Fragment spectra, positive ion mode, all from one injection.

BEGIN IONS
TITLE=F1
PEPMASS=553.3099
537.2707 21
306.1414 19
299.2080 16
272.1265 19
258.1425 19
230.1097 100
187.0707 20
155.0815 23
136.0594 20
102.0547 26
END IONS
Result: By mass alone: 102.0547 C4H8NO2+. Observed at 166 s.

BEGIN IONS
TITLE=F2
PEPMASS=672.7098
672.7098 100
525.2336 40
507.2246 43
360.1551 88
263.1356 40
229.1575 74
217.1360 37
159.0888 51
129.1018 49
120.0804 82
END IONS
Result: By mass alone: 120.0804 C8H10N+. Often a marker: 120.0804 (phenylalanine immonium); isomers are possible. Observed at 276 s.

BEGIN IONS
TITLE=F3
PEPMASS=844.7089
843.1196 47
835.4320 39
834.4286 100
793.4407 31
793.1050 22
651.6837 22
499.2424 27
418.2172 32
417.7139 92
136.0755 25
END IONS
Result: By mass alone: 136.0755 C8H10NO+. Often a marker: 136.0755 (tyrosine immonium); isomers are possible. Observed at 290 s.

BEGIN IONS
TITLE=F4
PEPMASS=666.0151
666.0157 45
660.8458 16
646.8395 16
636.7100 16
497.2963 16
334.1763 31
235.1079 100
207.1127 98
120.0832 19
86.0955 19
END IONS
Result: By mass alone: 86.0955 C5H12N+. Often a marker: 86.0955 (leucine or isoleucine immonium); isomers are possible. Observed at 302 s.

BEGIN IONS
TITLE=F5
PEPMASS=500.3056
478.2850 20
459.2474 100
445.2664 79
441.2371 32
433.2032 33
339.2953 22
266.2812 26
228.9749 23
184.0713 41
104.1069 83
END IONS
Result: By mass alone: 104.1069 C5H14NO+. Often a marker: 104.1069 (choline); isomers are possible. Observed at 416 s.

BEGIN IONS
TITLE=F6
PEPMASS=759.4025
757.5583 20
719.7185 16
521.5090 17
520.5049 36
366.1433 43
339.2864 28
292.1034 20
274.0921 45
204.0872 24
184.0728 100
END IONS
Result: Unknown. Observed at 808 s.

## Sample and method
Species: Homo sapiens
MS platform: maXis
Study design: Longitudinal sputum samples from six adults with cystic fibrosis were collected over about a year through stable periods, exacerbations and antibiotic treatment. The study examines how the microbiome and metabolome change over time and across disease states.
Sample: material: sputum; method: Bruker maXis Impact II, C18 reversed-phase LC-MS/MS; extract: ethyl acetate and methanol; clinical group: cystic fibrosis
Project: Longitudinal CF Sputum Samples
Tags: Cystic Fibrosis
Accession: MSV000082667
